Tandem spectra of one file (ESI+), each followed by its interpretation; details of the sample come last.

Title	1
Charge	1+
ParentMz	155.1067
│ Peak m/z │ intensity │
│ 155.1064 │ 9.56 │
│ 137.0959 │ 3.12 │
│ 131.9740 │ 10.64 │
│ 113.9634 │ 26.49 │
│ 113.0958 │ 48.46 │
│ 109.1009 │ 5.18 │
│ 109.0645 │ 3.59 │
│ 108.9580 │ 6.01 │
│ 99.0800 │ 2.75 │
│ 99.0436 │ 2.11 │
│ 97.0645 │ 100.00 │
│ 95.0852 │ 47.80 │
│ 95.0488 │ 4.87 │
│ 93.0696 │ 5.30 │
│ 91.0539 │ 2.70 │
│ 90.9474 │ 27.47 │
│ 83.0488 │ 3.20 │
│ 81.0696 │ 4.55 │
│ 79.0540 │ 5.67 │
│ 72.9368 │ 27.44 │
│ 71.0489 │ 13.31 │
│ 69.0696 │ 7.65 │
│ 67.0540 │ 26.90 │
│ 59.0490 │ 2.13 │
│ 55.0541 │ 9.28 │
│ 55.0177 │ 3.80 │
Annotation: Ion C9H15O2+, likely [M+H]+ of C9H14O2; structure open. It comes off at 6.2 min.
Possible structures for C9H14O2 [M+H]+ (probability): non-7-ene-2,4-dione, CC=CCCC(=O)CC(C)=O: 19% | 4-methyloct-3-ene-2,7-dione, CC(=O)C=C(C)CCC(C)=O: 11% | 3-ethylideneheptane-2,6-dione, CC=C(CCC(C)=O)C(C)=O: 8% | other: 62%
Peaks: 55.0541: C4H7+ | 67.0540: C5H7+ (loss of C4H8O2) | 69.0696: C5H9+ (loss of C4H6O2) | 71.0489: C4H7O+ (loss of C5H8O) | 79.0540: C6H7+ (loss of C3H8O2) | 81.0696: C6H9+ (loss of C3H6O2) | 93.0696: C7H9+ (loss of C2H6O2) | 95.0488: C6H7O+ (loss of C3H8O) | 95.0852: C7H11+ (loss of C2H4O2) | 97.0645: C6H9O+ (loss of C3H6O) | 109.1009: C8H13+ (loss of CH2O2) | 113.0958: C7H13O+ (loss of C2H2O) | 155.1064: C9H15O2+ (precursor)

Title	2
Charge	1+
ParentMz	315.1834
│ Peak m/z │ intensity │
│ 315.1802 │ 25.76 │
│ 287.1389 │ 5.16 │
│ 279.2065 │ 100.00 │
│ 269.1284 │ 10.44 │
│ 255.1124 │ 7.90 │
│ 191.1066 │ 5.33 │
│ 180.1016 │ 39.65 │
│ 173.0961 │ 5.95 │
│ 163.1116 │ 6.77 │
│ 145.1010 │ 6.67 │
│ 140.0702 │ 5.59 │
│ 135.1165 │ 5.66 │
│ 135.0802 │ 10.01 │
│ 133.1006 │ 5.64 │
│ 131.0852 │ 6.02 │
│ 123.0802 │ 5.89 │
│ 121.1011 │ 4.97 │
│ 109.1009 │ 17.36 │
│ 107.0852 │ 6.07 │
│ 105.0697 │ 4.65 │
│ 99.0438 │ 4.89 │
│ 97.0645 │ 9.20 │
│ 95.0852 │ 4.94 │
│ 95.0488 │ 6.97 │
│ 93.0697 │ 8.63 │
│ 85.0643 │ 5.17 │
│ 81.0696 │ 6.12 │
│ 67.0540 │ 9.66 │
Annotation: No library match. Formula: undetermined. Mass differences fit HCl to 279.2065. Low-mass fragments fit 163.1116 C11H15O+, 145.1010 C11H13+, 140.0702 C7H10NO2+, 135.1165 C10H15+, 135.0802 C9H11O+, 133.1006 C10H13+, 131.0852 C10H11+, 123.0802 C8H11O+, 109.1009 C8H13+, 107.0852 C8H11+, 97.0645 C6H9O+, 95.0488 C6H7O+, 93.0697 C7H9+, 85.0643 C5H9O+, 81.0696 C6H9+, 67.0540 C5H7+. It comes off at 5.8 min.

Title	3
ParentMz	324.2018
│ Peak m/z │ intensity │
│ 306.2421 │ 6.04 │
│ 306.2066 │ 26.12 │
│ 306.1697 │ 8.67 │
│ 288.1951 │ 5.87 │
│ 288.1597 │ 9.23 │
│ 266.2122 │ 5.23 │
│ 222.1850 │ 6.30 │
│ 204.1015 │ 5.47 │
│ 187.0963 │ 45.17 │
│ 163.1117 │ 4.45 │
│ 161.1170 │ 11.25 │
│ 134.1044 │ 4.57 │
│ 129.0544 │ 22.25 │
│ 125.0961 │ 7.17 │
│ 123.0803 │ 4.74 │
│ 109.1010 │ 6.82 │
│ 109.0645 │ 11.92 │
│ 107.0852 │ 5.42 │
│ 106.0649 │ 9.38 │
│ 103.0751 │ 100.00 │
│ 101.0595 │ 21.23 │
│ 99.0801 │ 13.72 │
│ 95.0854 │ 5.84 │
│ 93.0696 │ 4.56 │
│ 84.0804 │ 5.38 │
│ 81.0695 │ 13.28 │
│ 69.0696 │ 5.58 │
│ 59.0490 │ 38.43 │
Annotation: Best ion formula, uncertain: C14H30NO7+. The call may need more than this one scan. It comes off at 6.4 min.
Peaks: 59.0490: C3H7O+ | 69.0696: C5H9+ | 81.0695: C6H9+ | 93.0696: C7H9+ | 95.0854: C7H11+ | 99.0801: C6H11O+ | 101.0595: C5H9O2+ | 103.0751: C5H11O2+ | 107.0852: C8H11+ | 109.0645: C7H9O+ | 109.1010: C8H13+ | 123.0803: C8H11O+ | 125.0961: C8H13O+ | 129.0544: C6H9O3+ | 161.1170: C8H17O3+ | 163.1117: C11H15O+

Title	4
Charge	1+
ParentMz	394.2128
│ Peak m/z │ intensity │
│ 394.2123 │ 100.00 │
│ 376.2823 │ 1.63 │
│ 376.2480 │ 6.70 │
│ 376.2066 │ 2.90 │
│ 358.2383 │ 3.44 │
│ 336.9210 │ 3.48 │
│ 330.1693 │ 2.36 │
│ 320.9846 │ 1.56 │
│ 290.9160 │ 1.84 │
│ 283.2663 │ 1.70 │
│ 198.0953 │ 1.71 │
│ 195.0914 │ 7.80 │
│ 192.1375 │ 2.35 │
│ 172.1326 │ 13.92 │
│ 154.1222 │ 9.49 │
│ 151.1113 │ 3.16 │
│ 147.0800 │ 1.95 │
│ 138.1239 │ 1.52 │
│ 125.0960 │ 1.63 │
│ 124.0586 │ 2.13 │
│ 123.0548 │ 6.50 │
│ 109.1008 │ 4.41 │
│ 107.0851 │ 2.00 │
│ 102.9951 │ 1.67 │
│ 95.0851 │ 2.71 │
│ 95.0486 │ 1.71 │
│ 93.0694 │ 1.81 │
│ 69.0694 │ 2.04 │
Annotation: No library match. Tentative formulas, best first: C23H28N3O3+, score 0.69. If right, neutral C23H27N3O3, [M+H]+. Under C23H28N3O3+: main product ions: 195.0914 C13H11N2+, 192.1375 C12H18NO+, 172.1326 C9H18NO2+, 154.1222 C9H16NO+, 151.1113 C10H15O+, 147.0800 C10H11O+, 125.0960 C8H13O+, 123.0548 C6H7N2O+, 109.1008 C8H13+, 107.0851 C8H11+, 95.0851 C7H11+, 95.0486 C6H7O+, 93.0694 C7H9+, 69.0694 C5H9+. It comes off at 5.9 min.

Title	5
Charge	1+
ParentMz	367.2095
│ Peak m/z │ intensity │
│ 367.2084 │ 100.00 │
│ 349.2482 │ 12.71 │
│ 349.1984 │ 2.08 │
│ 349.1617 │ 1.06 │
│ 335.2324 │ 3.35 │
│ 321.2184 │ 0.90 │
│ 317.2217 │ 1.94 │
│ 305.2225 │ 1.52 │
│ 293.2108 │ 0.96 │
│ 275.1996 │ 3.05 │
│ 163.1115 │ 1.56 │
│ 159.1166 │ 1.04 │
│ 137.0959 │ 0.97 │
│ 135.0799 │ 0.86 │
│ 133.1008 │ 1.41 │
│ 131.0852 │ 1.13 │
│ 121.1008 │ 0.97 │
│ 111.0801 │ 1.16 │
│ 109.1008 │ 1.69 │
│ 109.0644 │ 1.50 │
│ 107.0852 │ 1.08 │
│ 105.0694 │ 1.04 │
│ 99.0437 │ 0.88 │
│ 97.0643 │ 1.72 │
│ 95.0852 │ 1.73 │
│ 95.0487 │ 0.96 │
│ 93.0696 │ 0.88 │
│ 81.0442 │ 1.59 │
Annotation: Best ion formula, uncertain: C18H32NaO6+. The call may need more than this one scan. It comes off at 5.8 min.

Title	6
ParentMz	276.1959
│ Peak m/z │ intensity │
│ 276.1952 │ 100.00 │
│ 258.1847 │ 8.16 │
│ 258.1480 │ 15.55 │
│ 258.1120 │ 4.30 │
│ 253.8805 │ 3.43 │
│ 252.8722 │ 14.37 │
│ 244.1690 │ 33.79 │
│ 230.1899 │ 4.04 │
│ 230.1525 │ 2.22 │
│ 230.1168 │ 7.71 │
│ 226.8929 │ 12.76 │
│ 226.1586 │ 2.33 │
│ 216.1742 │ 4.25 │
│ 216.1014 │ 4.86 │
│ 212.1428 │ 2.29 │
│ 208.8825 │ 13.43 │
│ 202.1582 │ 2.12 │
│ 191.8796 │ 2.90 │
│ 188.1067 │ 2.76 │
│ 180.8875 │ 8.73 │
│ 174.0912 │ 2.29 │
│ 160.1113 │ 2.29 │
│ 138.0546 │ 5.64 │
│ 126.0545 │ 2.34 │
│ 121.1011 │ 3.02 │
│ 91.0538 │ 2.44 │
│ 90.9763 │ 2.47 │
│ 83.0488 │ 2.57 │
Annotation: Best ion formula, uncertain: C17H26NO2+. It comes off at 6.0 min.

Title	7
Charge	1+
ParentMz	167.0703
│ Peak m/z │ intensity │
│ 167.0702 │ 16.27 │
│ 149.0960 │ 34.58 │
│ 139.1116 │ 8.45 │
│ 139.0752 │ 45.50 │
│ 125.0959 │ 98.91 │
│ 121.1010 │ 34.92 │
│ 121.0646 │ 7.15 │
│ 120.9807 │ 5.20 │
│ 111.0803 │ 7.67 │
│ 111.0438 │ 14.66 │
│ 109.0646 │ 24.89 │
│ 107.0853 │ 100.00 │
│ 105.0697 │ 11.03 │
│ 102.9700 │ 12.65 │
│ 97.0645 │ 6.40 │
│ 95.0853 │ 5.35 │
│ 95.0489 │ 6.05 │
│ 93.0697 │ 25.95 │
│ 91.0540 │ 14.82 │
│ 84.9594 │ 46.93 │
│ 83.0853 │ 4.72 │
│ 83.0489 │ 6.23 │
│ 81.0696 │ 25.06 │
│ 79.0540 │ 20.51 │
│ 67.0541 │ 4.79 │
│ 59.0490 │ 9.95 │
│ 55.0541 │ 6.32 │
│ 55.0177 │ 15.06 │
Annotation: Ion C9H11O3+, likely [M+H]+ of C9H10O3; structure open. It comes off at 6.2 min.
Peaks: 55.0177: C3H3O+ | 55.0541: C4H7+ | 59.0490: C3H7O+ | 67.0541: C5H7+ | 79.0540: C6H7+ (loss of C3H4O3) | 81.0696: C6H9+ (loss of C3H2O3) | 83.0489: C5H7O+ (loss of C4H4O2) | 83.0853: C6H11+ (loss of C3O3) | 91.0540: C7H7+ (loss of C2H4O3) | 93.0697: C7H9+ (loss of C2H2O3) | 95.0489: C6H7O+ (loss of C3H4O2) | 95.0853: C7H11+ (loss of C2O3) | 97.0645: C6H9O+ (loss of C3H2O2) | 105.0697: C8H9+ (loss of CH2O3) | 109.0646: C7H9O+ (loss of C2H2O2) | 111.0438: C6H7O2+ (loss of C3H4O) | 111.0803: C7H11O+ (loss of C2O2) | 121.0646: C8H9O+ (loss of CH2O2) | 139.0752: C8H11O2+ (loss of CO) | 167.0702: C9H11O3+ (precursor)

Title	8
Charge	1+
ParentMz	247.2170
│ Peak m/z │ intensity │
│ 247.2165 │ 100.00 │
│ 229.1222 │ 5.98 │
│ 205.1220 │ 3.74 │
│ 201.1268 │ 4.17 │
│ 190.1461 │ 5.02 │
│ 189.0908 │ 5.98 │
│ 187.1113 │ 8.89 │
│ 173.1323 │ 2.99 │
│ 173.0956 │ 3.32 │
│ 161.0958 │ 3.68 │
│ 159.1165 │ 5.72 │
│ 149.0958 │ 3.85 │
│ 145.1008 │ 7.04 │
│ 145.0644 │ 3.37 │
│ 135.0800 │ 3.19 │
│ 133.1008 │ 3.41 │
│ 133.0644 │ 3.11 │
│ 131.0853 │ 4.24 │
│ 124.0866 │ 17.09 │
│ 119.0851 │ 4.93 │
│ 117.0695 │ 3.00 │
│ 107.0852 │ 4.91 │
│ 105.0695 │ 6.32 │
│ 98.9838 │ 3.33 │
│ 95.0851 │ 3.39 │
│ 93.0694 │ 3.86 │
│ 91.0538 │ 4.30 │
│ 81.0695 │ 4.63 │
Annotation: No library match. Formula: undetermined. Low-mass fragments fit 173.1323 C13H17+, 159.1165 C12H15+, 145.1008 C11H13+, 133.1008 C10H13+, 131.0853 C10H11+, 119.0851 C9H11+, 117.0695 C9H9+, 107.0852 C8H11+, 105.0695 C8H9+, 95.0851 C7H11+, 93.0694 C7H9+, 91.0538 C7H7+, 81.0695 C6H9+. Often a marker: 91.0538 (benzyl or tropylium); isomers are possible. It comes off at 6.4 min.

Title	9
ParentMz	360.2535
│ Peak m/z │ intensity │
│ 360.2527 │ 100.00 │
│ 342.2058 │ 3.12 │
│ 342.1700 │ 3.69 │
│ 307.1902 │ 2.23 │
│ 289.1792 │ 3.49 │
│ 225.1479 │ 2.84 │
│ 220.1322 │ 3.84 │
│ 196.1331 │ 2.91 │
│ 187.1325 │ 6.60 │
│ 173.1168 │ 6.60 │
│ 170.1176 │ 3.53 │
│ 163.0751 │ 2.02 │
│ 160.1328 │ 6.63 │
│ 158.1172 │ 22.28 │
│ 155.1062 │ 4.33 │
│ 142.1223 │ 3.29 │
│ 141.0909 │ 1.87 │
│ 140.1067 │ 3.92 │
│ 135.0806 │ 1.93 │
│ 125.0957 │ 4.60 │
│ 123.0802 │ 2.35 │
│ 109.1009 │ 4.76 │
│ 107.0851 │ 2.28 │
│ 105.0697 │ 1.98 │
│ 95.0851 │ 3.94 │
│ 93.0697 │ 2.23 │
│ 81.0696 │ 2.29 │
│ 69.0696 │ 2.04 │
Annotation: Best ion formula, uncertain: C22H34NO3+. It comes off at 6.3 min.
Peaks: 69.0696: C5H9+ | 81.0696: C6H9+ | 93.0697: C7H9+ | 95.0851: C7H11+ | 105.0697: C8H9+ | 107.0851: C8H11+ | 109.1009: C8H13+ | 123.0802: C8H11O+ | 125.0957: C8H13O+ | 135.0806: C9H11O+ | 140.1067: C8H14NO+ | 141.0909: C8H13O2+ | 142.1223: C8H16NO+ | 155.1062: C9H15O2+ | 158.1172: C8H16NO2+ | 160.1328: C8H18NO2+ | 163.0751: C10H11O2+ | 170.1176: C9H16NO2+ | 173.1168: C9H17O3+ | 187.1325: C10H19O3+ | 196.1331: C11H18NO2+ | 220.1322: C13H18NO2+ | 225.1479: C13H21O3+ | 289.1792: C18H25O3+ (loss of C4H9N) | 360.2527: C22H34NO3+ (precursor)

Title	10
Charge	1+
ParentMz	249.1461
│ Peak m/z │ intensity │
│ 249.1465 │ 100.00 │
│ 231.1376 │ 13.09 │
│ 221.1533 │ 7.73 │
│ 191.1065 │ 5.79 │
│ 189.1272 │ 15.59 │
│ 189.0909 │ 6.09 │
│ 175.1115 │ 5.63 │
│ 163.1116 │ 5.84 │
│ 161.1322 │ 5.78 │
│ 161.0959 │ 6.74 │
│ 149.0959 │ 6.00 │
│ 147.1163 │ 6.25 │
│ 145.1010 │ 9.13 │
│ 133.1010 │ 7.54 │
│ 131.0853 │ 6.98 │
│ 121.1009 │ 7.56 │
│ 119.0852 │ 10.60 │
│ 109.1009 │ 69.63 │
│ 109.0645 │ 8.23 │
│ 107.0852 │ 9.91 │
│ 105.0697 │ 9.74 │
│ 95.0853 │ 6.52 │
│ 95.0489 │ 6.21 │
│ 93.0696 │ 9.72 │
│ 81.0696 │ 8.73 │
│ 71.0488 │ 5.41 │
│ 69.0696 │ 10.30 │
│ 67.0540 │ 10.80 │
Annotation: Ion C13H22NaO3+, likely [M+Na]+ of C13H22O3; structure open. This ion alone may not settle the call. It comes off at 6.7 min.
Peaks: 67.0540: C5H7+ | 69.0696: C5H9+ | 71.0488: C4H7O+ | 81.0696: C6H9+ | 93.0696: C7H9+ | 95.0489: C6H7O+ | 95.0853: C7H11+ | 105.0697: C8H9+ | 107.0852: C8H11+ | 109.0645: C7H9O+ | 109.1009: C8H13+ | 119.0852: C9H11+ | 121.1009: C9H13+ | 131.0853: C10H11+ | 133.1010: C10H13+ | 145.1010: C11H13+ | 147.1163: C11H15+ | 149.0959: C10H13O+ | 161.0959: C11H13O+ (loss of C2H9NaO2) | 161.1322: C12H17+ (loss of CH5NaO3) | 163.1116: C11H15O+ (loss of C2H7NaO2) | 175.1115: C12H15O+ (loss of CH7NaO2) | 189.1272: C13H17O+ (loss of H5NaO2) | 249.1465: C13H22NaO3+ (precursor)

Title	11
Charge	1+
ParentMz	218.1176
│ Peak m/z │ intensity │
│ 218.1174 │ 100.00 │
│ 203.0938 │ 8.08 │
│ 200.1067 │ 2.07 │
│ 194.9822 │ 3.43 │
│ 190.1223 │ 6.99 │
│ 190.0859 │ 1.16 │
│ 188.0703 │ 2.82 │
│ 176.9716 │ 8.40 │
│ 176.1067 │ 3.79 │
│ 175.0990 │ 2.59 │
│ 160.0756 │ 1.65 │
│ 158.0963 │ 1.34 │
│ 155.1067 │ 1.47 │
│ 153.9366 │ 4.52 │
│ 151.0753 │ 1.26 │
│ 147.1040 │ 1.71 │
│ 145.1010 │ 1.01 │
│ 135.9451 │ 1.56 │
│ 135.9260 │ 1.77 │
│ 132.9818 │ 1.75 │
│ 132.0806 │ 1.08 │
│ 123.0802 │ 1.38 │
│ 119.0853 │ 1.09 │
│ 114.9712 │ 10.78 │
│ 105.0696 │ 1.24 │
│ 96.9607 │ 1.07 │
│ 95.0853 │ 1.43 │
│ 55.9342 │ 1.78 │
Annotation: Best ion formula, uncertain: C13H16NO2+. It comes off at 6.7 min.
Peaks: 95.0853: C7H11+ | 105.0696: C8H9+ | 119.0853: C9H11+ (loss of C4H5NO2) | 123.0802: C8H11O+ (loss of C5H5NO) | 132.0806: C9H10N+ (loss of C4H6O2) | 145.1010: C11H13+ (loss of C2H3NO2) | 147.1040: C10H13N+• | 151.0753: C9H11O2+ (loss of C4H5N) | 158.0963: C11H12N+ (loss of C2H4O2) | 160.0756: C10H10NO+ (loss of C3H6O) | 175.0990: C11H13NO+• | 176.1067: C11H14NO+ (loss of C2H2O) | 188.0703: C11H10NO2+ (loss of C2H6) | 190.0859: C11H12NO2+ (loss of C2H4) | 190.1223: C12H16NO+ (loss of CO) | 200.1067: C13H14NO+ (loss of H2O) | 203.0938: C12H13NO2+• | 218.1174: C13H16NO2+ (precursor)

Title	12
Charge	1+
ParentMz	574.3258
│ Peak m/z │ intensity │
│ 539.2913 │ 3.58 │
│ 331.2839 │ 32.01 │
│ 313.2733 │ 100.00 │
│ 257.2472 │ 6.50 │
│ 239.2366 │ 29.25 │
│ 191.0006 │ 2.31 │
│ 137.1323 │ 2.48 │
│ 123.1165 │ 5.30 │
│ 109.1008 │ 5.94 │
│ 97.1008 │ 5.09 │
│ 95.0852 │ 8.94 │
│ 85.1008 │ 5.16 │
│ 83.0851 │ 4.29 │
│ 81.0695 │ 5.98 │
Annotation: Tentatively the lipid SQMG 16:0 (C25H48O11S, [M+NH4]+). It comes off at 6.4 min.
Peaks: 81.0695: C6H9+ | 83.0851: C6H11+ | 85.1008: C6H13+ | 95.0852: C7H11+ | 97.1008: C7H13+ | 109.1008: C8H13+ | 123.1165: C9H15+ | 239.2366: C16H31O+ | 257.2472: C16H33O2+ | 313.2733: C19H37O3+ | 331.2839: C19H39O4+

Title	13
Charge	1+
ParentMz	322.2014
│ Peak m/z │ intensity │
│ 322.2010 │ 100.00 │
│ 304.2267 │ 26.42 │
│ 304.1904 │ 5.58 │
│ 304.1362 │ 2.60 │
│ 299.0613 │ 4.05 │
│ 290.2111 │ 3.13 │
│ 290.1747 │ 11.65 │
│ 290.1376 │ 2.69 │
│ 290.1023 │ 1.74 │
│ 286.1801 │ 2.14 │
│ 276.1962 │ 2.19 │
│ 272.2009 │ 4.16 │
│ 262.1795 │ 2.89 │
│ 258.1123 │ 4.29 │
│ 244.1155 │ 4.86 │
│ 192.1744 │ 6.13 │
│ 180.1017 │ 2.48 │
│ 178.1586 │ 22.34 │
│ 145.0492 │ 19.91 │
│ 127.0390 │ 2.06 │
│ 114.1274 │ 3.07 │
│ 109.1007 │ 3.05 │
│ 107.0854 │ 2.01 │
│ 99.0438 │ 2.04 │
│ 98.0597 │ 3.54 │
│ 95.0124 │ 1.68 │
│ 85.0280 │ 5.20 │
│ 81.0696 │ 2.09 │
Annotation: Ion C18H28NO4+, likely [M+H]+ of C18H27NO4; structure open. This scan alone may not settle the call. It comes off at 5.9 min.
Peaks: 81.0696: C6H9+ | 85.0280: C4H5O2+ | 95.0124: C5H3O2+ | 98.0597: C5H8NO+ | 99.0438: C5H7O2+ | 107.0854: C8H11+ | 109.1007: C8H13+ | 114.1274: C7H16N+ | 127.0390: C6H7O3+ | 145.0492: C6H9O4+ | 178.1586: C12H20N+ | 180.1017: C10H14NO2+ | 192.1744: C13H22N+ | 262.1795: C16H24NO2+ (loss of C2H4O2) | 286.1801: C18H24NO2+ (loss of 2 H2O) | 290.1747: C17H24NO3+ (loss of CH4O) | 304.1904: C18H26NO3+ (loss of H2O) | 322.2010: C18H28NO4+ (precursor)

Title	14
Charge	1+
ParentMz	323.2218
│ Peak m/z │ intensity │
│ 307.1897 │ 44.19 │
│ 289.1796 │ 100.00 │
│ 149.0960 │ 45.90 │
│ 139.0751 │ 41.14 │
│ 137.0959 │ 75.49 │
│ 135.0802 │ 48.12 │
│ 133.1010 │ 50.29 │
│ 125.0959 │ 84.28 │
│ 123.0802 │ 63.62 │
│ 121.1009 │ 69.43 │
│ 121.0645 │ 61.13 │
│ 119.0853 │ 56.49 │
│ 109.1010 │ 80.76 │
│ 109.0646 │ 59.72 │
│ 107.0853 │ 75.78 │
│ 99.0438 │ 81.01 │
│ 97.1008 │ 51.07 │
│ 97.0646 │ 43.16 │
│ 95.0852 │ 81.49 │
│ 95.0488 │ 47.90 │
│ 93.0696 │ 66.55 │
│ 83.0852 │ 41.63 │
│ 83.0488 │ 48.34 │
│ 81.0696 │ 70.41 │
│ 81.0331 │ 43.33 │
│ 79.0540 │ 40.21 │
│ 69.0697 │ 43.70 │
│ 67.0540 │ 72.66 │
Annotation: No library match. Formula: undetermined. Low-mass fragments fit 149.0960 C10H13O+, 139.0751 C8H11O2+, 137.0959 C9H13O+, 135.0802 C9H11O+, 133.1010 C10H13+, 125.0959 C8H13O+, 123.0802 C8H11O+, 121.1009 C9H13+, 121.0645 C8H9O+, 119.0853 C9H11+, 109.1010 C8H13+, 109.0646 C7H9O+, 107.0853 C8H11+, 99.0438 C5H7O2+, 97.1008 C7H13+, 97.0646 C6H9O+, 95.0852 C7H11+, 95.0488 C6H7O+, 93.0696 C7H9+, 83.0852 C6H11+, 83.0488 C5H7O+, 81.0696 C6H9+, 81.0331 C5H5O+, 79.0540 C6H7+, 69.0697 C5H9+, 67.0540 C5H7+. It comes off at 6.4 min.

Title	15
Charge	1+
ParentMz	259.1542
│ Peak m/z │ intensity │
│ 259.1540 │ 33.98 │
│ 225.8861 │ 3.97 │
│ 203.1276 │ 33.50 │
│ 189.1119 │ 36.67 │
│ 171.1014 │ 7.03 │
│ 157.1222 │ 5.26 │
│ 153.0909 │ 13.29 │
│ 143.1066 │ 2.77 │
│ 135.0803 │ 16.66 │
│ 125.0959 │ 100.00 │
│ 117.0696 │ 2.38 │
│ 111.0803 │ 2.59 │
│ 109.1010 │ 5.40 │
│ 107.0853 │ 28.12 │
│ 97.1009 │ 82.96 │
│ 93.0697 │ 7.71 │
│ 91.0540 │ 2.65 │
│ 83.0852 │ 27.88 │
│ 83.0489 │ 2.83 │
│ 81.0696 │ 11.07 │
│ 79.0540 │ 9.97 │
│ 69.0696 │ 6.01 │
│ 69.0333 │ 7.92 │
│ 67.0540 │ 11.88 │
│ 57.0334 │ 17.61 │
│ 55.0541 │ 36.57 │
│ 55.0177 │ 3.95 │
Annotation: Ion C13H23O5+, likely [M+H]+ of C13H22O5; structure open. Class: Fatty Acyls. It comes off at 5.9 min.
Possible structures for C13H22O5 [M+H]+ (probability): COC(=O)CCCCCCCC(=O)OCC1CO1 (in silico): 5% | 9-[(3-methyloxiran-2-yl)methoxy]-9-oxononanoic acid, CC1OC1COC(=O)CCCCCCCC(=O)O: 4% | 10-(oxiran-2-ylmethoxy)-10-oxodecanoic acid, O=C(O)CCCCCCCCC(=O)OCC1CO1: 3% | other: 88%
Peaks: 55.0541: C4H7+ | 57.0334: C3H5O+ | 67.0540: C5H7+ | 69.0333: C4H5O+ | 69.0696: C5H9+ | 79.0540: C6H7+ | 81.0696: C6H9+ | 83.0852: C6H11+ | 93.0697: C7H9+ | 97.1009: C7H13+ | 107.0853: C8H11+ | 109.1010: C8H13+ | 125.0959: C8H13O+ | 135.0803: C9H11O+ | 153.0909: C9H13O2+ | 157.1222: C9H17O2+ | 171.1014: C9H15O3+ (loss of C4H8O2) | 189.1119: C9H17O4+ (loss of C4H6O) | 203.1276: C10H19O4+ (loss of C3H4O) | 259.1540: C13H23O5+ (precursor)

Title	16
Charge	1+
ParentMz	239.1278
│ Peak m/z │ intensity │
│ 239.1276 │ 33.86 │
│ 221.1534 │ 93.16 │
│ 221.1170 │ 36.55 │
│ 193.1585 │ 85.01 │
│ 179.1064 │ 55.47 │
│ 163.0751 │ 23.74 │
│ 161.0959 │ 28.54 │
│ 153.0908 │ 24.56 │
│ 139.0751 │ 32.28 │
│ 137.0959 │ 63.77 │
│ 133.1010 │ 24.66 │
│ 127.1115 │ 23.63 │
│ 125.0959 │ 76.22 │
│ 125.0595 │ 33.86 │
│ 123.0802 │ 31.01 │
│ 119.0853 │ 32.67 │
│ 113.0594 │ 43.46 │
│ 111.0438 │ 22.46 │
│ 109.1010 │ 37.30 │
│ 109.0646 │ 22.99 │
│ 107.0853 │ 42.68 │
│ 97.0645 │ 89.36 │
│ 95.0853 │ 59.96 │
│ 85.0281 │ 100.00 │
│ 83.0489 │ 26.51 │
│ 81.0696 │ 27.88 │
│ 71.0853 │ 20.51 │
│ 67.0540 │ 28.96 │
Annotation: Best ion formula, uncertain: C13H19O4+. It comes off at 6.3 min.
Peaks: 67.0540: C5H7+ | 71.0853: C5H11+ | 81.0696: C6H9+ | 83.0489: C5H7O+ | 85.0281: C4H5O2+ | 95.0853: C7H11+ | 97.0645: C6H9O+ | 107.0853: C8H11+ | 109.0646: C7H9O+ | 109.1010: C8H13+ | 111.0438: C6H7O2+ | 113.0594: C6H9O2+ | 119.0853: C9H11+ | 123.0802: C8H11O+ | 125.0595: C7H9O2+ | 125.0959: C8H13O+ | 127.1115: C8H15O+ | 133.1010: C10H13+ | 137.0959: C9H13O+ | 139.0751: C8H11O2+ | 153.0908: C9H13O2+ (loss of C4H6O2) | 161.0959: C11H13O+ (loss of C2H6O3) | 163.0751: C10H11O2+ (loss of C3H8O2) | 179.1064: C11H15O2+ (loss of C2H4O2) | 221.1170: C13H17O3+ (loss of H2O) | 239.1276: C13H19O4+ (precursor)

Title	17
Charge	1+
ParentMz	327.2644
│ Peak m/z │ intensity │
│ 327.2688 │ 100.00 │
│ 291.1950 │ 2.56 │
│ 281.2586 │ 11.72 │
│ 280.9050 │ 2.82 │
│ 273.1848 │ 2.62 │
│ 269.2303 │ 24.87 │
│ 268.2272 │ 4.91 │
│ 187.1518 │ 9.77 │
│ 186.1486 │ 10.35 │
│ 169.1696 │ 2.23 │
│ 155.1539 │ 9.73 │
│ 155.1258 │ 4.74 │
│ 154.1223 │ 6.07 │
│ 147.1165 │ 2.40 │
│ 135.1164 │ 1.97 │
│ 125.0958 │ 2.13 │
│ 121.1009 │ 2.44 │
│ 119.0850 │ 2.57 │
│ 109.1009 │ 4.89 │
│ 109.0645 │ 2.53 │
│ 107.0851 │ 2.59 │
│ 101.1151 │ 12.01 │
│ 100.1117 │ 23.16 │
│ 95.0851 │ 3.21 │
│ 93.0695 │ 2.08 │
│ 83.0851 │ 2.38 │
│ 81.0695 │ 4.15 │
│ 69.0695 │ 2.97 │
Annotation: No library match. Formula: undetermined. Mass differences fit CH2O2 to 281.2586. Low-mass fragments fit 169.1696 C10H21N2+, 155.1539 C9H19N2+, 154.1223 C9H16NO+, 147.1165 C11H15+, 135.1164 C10H15+, 125.0958 C8H13O+, 121.1009 C9H13+, 119.0850 C9H11+, 109.1009 C8H13+, 109.0645 C7H9O+, 107.0851 C8H11+, 100.1117 C6H14N+, 95.0851 C7H11+, 93.0695 C7H9+, 83.0851 C6H11+, 81.0695 C6H9+, 69.0695 C5H9+. It comes off at 6.3 min.

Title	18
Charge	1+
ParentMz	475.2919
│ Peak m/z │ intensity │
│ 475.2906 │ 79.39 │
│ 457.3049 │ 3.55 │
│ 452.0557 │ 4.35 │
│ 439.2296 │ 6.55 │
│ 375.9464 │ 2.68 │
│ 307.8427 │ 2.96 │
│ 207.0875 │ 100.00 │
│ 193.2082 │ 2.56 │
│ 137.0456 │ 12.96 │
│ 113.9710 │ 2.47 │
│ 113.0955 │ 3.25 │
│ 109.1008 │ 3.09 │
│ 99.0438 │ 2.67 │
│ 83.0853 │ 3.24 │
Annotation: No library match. Tentative formulas, best first: C25H39N4O5+, score 0.16. Low-mass fragments fit 137.0456 C5H5N4O+. It comes off at 6.3 min.

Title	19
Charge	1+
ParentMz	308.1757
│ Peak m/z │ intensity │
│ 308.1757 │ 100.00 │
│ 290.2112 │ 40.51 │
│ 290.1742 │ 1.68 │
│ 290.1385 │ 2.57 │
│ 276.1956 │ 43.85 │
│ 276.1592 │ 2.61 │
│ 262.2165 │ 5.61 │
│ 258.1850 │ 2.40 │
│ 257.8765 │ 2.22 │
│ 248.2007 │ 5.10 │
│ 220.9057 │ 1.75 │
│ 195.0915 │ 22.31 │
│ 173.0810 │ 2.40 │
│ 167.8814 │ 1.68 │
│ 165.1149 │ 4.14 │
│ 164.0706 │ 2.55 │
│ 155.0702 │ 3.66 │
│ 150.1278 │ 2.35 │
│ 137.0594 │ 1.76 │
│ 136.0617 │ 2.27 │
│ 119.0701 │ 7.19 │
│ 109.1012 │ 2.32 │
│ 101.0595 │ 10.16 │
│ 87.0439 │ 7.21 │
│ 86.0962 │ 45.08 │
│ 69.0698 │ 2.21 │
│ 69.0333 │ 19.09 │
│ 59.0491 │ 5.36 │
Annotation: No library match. Formula: undetermined. Low-mass fragments fit 150.1278 C10H16N+, 109.1012 C8H13+, 101.0595 C5H9O2+, 87.0439 C4H7O2+, 86.0962 C5H12N+, 69.0333 C4H5O+, 59.0491 C3H7O+. Often a marker: 86.0962 (leucine or isoleucine immonium); isomers are possible. It comes off at 6.0 min.

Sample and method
Acquired on: Orbitrap Fusion Lumos
Run details: material: algal extract; method: positive mode, MS2, Orbitrap Fusion Lumos
Project: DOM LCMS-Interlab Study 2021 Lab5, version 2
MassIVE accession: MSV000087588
